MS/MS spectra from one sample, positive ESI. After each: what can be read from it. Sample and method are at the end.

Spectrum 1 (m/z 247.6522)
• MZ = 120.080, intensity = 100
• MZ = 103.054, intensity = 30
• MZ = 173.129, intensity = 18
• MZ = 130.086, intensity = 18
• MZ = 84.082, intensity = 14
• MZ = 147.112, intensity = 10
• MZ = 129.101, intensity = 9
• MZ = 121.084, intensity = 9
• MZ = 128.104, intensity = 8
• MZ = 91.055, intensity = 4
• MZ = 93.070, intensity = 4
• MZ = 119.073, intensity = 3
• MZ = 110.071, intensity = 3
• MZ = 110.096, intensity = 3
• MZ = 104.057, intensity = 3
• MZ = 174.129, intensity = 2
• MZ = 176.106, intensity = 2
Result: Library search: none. No confident formula. Retention 1.5 min.

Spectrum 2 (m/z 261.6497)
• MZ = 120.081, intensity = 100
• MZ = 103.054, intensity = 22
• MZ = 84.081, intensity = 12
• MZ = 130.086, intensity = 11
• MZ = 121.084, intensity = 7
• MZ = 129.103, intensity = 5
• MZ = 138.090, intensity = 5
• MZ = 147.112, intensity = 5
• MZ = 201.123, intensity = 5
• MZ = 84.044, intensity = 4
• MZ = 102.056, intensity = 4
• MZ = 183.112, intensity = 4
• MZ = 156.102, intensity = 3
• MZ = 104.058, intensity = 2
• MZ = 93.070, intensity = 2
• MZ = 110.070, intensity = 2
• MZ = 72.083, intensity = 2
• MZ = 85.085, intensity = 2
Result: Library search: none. No confident formula. Retention 1.7 min.

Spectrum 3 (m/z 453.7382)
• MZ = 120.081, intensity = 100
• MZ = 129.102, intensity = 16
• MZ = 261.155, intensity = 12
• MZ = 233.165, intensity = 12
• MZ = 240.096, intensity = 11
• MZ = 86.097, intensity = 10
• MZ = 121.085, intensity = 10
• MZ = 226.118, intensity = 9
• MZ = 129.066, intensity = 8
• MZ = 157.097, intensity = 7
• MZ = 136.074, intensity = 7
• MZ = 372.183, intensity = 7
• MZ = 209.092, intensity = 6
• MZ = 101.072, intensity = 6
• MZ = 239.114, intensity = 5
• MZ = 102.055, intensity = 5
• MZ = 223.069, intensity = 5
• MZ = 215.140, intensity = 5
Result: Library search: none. No confident formula. Fragments with one fitting formula: 157.097 C7H13N2O2+, 129.066 C5H9N2O2+, 102.055 C4H8NO2+. Retention 1.8 min.

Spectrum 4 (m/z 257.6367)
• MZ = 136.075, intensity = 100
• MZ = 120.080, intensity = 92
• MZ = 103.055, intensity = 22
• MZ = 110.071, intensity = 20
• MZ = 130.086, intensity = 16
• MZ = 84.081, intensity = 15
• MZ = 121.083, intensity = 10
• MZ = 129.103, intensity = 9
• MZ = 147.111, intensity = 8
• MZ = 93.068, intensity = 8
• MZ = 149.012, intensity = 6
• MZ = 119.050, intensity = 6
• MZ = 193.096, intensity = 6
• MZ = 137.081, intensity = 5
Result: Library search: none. No confident formula. Retention 1.8 min.

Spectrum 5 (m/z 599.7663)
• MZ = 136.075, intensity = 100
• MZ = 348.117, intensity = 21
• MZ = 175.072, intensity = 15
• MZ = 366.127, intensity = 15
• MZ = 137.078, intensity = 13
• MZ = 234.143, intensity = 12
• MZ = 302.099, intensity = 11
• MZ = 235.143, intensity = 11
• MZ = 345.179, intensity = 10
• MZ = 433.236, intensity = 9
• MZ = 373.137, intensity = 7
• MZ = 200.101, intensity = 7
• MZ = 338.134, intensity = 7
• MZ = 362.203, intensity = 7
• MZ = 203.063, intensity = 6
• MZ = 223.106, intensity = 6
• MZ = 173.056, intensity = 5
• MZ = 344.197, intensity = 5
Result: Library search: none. No confident formula. Fragments with one fitting formula: 136.075 C8H10NO+. Commonly read as 136.075 (tyrosine immonium), though other structures fit. Retention 1.8 min.

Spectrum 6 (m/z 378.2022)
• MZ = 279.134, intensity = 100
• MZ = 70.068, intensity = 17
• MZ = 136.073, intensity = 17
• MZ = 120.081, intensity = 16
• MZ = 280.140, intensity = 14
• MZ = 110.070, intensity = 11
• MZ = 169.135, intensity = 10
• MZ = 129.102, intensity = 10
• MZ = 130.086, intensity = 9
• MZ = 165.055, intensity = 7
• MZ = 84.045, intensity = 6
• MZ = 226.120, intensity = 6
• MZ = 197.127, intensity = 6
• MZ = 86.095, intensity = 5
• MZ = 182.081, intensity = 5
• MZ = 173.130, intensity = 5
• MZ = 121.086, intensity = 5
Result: Peaks explained: 279.134 C14H19N2O4+, 130.086 C6H12NO2+, 84.045 C4H6NO+. [M+H]+ of C19H27N3O5; a weak lead is Val-Pro-Tyr, CC(C)C(N)C(=O)N1CCCC1C(=O)NC(Cc1ccc(O)cc1)C(=O)O or something close to it. Confidence 0.67. Retention 2.2 min.
Ranked candidates for C19H27N3O5 [M+H]+: 0.67 Val-Pro-Tyr, CC(C)C(N)C(=O)N1CCCC1C(=O)NC(Cc1ccc(O)cc1)C(=O)O | 0.33 not listed

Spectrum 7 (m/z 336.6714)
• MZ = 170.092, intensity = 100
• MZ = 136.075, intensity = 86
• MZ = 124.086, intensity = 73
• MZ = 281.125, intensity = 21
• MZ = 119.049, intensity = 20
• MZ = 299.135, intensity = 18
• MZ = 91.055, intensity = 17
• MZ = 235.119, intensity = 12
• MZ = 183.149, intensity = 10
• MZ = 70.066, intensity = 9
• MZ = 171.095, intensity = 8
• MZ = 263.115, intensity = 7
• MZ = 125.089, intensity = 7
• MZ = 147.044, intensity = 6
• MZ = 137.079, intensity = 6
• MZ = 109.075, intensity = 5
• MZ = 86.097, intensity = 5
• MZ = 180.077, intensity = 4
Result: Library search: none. No confident formula. Fragments with one fitting formula: 124.086 C6H10N3+, 109.075 C6H9N2+, 91.055 C7H7+. Commonly read as 91.055 (benzyl or tropylium), though other structures fit. Retention 2.2 min.

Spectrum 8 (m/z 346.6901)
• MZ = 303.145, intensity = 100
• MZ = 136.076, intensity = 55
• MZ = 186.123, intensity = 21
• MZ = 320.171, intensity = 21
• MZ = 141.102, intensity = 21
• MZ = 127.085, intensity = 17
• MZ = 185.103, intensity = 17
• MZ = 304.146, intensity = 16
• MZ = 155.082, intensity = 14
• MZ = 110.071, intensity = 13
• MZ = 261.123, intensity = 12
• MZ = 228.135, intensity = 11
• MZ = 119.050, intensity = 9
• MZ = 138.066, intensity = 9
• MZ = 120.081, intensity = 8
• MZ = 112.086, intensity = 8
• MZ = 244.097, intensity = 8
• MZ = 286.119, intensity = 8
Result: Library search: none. No confident formula. Fragments with one fitting formula: 141.102 C7H13N2O+, 136.076 C8H10NO+, 112.086 C5H10N3+. Commonly read as 136.076 (tyrosine immonium), though other structures fit. Retention 2.2 min.

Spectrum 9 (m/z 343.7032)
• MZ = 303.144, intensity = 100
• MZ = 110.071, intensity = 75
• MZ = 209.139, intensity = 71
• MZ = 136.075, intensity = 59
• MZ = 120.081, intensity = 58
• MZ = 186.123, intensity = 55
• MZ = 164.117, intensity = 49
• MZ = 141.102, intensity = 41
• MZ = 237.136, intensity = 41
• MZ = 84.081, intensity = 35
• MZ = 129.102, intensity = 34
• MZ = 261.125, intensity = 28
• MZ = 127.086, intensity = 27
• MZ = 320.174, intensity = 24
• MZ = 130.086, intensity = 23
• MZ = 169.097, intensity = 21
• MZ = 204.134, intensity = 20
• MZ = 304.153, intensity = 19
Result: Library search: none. No confident formula. Fragments with one fitting formula: 130.086 C6H12NO2+, 110.071 C5H8N3+, 84.081 C5H10N+. Commonly read as 110.071 (histidine immonium), 84.081 (lysine or pipecolate immonium), though other structures fit. Retention 2.2 min.

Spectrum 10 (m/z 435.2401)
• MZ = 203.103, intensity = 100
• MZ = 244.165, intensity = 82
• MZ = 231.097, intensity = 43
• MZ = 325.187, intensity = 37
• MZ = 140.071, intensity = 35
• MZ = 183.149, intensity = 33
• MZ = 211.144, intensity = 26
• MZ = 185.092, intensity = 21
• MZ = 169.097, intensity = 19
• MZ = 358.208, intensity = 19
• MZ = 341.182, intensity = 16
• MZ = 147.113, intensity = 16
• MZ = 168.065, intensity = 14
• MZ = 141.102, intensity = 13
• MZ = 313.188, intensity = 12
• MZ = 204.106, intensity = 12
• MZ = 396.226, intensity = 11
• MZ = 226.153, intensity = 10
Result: Likely magnesium adduct ion: MgC15H38N3O8Na+. Confidence 0.59. Retention 2.3 min.

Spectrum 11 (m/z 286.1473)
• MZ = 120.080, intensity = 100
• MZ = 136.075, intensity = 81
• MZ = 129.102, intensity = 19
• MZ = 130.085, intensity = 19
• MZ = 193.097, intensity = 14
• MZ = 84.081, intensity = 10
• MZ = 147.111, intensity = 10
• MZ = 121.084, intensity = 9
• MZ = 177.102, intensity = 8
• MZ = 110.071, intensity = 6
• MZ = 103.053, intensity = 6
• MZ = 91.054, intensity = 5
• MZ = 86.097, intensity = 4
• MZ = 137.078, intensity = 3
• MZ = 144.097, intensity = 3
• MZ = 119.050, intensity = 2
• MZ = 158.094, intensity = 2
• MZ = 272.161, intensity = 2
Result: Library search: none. Candidate ion formulas, none certain: C14H24NO3S+ (59% of fragment height). Fragments with one fitting formula: 91.054 C7H7+, 84.081 C5H10N+. Retention 2.3 min.

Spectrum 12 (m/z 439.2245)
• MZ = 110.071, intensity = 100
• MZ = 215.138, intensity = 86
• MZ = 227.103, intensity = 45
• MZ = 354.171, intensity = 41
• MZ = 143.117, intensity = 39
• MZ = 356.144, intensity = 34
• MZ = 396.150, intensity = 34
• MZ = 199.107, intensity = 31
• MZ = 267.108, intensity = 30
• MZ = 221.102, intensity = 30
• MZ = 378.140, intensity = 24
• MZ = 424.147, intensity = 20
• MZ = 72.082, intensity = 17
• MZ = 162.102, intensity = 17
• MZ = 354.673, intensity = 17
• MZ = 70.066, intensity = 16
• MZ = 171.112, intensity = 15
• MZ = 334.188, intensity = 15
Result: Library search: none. No confident formula. Fragments with one fitting formula: 162.102 C9H12N3+, 110.071 C5H8N3+. Commonly read as 110.071 (histidine immonium), though other structures fit. Retention 2.3 min.

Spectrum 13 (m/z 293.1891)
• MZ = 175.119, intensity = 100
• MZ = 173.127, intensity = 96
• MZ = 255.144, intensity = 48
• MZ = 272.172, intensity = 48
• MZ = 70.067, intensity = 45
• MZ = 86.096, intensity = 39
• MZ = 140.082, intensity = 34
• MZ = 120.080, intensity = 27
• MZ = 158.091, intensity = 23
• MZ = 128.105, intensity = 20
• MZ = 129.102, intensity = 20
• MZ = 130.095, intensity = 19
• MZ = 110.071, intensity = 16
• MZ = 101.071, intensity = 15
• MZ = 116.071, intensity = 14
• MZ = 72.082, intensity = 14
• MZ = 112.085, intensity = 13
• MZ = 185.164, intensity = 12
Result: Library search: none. No confident formula. Fragments with one fitting formula: 101.071 C4H9N2O+, 86.096 C5H12N+. Commonly read as 86.096 (leucine or isoleucine immonium), though other structures fit. Retention 2.3 min.

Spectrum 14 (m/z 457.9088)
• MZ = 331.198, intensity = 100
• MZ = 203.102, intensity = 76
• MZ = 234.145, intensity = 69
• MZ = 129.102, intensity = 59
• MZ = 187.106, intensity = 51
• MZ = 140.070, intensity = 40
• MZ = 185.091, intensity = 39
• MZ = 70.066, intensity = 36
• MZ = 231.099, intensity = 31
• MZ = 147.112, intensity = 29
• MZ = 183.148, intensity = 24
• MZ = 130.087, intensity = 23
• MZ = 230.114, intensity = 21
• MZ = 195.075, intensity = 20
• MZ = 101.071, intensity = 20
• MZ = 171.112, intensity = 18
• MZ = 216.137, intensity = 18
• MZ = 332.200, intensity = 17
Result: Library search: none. No confident formula. Fragments with one fitting formula: 101.071 C4H9N2O+, 70.066 C4H8N+. Commonly read as 70.066 (proline immonium), though other structures fit. Retention 2.3 min.

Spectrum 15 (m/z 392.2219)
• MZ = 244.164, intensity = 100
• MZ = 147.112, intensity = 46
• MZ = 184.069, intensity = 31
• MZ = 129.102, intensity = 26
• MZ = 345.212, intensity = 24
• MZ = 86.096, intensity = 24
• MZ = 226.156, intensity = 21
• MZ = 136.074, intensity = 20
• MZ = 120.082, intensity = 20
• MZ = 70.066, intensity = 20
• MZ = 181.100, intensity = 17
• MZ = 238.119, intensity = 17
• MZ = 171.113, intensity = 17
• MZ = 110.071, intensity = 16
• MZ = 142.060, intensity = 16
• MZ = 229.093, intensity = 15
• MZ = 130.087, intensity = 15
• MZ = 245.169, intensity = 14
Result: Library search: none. No confident formula. Fragments with one fitting formula: 142.060 C5H8N3O2+, 130.087 C6H12NO2+, 86.096 C5H12N+. Commonly read as 86.096 (leucine or isoleucine immonium), though other structures fit. Retention 2.3 min.

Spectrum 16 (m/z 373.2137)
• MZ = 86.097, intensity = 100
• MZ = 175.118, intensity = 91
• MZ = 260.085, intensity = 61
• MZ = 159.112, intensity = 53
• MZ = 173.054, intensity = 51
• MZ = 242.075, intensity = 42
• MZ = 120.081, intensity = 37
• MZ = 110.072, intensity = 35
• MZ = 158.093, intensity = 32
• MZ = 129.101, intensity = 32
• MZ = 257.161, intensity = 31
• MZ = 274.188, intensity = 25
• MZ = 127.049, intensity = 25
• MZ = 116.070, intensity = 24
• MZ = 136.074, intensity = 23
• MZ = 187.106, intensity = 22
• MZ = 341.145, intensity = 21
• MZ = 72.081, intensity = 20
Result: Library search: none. No confident formula. Fragments with one fitting formula: 127.049 C5H7N2O2+, 116.070 C5H10NO2+, 86.097 C5H12N+, 72.081 C4H10N+. Commonly read as 86.097 (leucine or isoleucine immonium), though other structures fit. Retention 2.4 min.

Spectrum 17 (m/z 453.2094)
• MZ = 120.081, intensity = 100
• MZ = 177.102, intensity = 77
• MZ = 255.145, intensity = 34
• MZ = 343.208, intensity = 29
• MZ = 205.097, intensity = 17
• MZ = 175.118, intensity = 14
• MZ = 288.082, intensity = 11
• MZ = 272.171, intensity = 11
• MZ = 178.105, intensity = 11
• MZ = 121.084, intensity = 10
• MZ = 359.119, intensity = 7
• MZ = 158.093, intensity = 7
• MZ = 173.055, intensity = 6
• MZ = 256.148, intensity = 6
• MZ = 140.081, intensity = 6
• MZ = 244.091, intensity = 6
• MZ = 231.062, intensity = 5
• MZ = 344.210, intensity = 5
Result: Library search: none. No confident formula. Fragments with one fitting formula: 173.055 C6H9N2O4+, 140.081 C6H10N3O+. Retention 2.4 min.

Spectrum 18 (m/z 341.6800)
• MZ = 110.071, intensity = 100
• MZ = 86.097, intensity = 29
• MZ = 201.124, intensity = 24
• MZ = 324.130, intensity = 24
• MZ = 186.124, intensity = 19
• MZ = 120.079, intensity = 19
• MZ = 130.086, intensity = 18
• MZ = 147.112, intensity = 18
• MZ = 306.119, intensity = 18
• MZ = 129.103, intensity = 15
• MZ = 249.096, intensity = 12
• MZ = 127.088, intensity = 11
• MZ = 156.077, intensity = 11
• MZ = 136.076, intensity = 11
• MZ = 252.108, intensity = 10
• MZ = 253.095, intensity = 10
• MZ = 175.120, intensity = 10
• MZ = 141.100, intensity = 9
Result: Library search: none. No confident formula. Fragments with one fitting formula: 136.076 C8H10NO+, 130.086 C6H12NO2+, 86.097 C5H12N+. Commonly read as 86.097 (leucine or isoleucine immonium), though other structures fit. Retention 2.4 min.

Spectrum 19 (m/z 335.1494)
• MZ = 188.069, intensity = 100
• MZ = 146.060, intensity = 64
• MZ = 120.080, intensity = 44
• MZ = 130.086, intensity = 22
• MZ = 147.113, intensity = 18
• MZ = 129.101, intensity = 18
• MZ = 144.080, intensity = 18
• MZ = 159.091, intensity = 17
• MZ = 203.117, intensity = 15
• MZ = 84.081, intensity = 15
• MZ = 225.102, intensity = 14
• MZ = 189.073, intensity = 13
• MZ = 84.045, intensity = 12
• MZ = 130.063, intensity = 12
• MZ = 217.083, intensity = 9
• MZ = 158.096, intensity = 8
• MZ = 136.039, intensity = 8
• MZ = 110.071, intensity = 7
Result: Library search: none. No confident formula. Fragments with one fitting formula: 159.091 C10H11N2+, 158.096 C11H12N+, 144.080 C10H10N+, 110.071 C5H8N3+, 84.081 C5H10N+. Commonly read as 159.091 (tryptophan immonium), 84.081 (lysine or pipecolate immonium), though other structures fit. Retention 2.4 min.

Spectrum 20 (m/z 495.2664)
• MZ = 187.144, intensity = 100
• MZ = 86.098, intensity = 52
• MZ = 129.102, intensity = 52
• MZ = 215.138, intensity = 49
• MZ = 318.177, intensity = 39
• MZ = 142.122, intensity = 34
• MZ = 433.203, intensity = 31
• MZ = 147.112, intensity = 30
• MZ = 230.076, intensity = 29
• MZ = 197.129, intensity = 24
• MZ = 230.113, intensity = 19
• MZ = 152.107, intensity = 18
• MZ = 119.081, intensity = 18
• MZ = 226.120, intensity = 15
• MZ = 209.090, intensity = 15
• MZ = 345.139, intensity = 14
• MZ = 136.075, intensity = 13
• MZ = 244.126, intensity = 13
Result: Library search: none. No confident formula. Fragments with one fitting formula: 152.107 C9H14NO+, 119.081 C4H11N2O2+. Retention 2.4 min.

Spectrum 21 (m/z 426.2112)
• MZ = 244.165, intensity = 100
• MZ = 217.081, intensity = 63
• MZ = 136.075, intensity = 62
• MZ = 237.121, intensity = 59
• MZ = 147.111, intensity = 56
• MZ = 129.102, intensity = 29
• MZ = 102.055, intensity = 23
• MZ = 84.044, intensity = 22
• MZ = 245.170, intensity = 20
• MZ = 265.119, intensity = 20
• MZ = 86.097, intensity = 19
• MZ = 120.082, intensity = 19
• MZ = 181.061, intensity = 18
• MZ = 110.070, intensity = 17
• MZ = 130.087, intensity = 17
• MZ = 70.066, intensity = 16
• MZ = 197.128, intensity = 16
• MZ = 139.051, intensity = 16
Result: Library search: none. No confident formula. Fragments with one fitting formula: 130.087 C6H12NO2+, 102.055 C4H8NO2+, 84.044 C4H6NO+. Commonly read as 84.044 (glutamate or glutamine fragment), though other structures fit. Retention 2.5 min.

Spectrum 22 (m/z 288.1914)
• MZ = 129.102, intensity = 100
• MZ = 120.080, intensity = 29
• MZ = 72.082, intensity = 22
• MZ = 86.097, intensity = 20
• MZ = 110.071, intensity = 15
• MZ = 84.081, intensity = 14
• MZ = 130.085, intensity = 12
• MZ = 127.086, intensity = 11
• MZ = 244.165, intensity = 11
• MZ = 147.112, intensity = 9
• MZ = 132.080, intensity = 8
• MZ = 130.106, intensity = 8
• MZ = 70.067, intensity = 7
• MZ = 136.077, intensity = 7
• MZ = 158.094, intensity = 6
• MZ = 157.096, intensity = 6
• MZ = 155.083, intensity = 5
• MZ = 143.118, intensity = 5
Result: C13H26N3O4+; most likely C13H25N3O4 as [M+H]+. No structure assigned. Confidence 0.85. Retention 2.5 min.
Ranked candidates for C13H25N3O4 [M+H]+: 0.09 Gly-Val-Ile, CCC(C)C(NC(=O)C(NC(=O)CN)C(C)C)C(=O)O | 0.07 Gly-Val-Leu, CC(C)CC(NC(=O)C(NC(=O)CN)C(C)C)C(=O)O | 0.84 not listed

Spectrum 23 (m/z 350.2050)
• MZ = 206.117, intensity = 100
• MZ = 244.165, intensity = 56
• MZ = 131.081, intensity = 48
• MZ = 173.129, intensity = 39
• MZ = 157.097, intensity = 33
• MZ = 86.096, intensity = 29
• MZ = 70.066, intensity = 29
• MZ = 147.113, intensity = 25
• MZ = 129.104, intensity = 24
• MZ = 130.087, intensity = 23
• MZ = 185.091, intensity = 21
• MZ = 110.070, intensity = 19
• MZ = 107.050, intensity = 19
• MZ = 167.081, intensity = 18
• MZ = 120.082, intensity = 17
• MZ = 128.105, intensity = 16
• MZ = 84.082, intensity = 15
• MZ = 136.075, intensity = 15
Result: Ion formula probably C16H29N3NaO4+. Another ion of the same compound would help confirm this. Confidence 0.58. Retention 2.5 min.

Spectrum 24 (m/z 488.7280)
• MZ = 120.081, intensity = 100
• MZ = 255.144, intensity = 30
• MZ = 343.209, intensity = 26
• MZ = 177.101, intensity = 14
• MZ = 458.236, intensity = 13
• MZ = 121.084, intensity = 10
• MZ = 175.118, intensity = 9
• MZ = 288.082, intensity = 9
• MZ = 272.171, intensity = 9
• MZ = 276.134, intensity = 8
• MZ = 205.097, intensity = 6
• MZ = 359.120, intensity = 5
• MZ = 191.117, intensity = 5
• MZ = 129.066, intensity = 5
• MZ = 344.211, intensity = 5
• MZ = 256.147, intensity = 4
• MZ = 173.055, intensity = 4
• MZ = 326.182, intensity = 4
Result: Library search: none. No confident formula. Fragments with one fitting formula: 129.066 C5H9N2O2+. Retention 2.5 min.

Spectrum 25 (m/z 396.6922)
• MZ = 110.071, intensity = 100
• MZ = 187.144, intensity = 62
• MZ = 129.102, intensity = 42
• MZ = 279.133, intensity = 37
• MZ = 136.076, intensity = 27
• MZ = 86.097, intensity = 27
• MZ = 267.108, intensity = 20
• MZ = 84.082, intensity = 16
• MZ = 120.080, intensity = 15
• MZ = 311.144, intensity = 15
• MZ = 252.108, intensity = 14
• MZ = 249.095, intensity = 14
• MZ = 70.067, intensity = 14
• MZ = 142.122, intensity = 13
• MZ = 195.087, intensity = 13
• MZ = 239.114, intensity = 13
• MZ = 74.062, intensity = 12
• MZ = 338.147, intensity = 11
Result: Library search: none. No confident formula. Fragments with one fitting formula: 136.076 C8H10NO+, 86.097 C5H12N+. Commonly read as 136.076 (tyrosine immonium), 86.097 (leucine or isoleucine immonium), though other structures fit. Retention 2.5 min.

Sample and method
Sample origin: Mus musculus
Mass spectrometer: impact
Study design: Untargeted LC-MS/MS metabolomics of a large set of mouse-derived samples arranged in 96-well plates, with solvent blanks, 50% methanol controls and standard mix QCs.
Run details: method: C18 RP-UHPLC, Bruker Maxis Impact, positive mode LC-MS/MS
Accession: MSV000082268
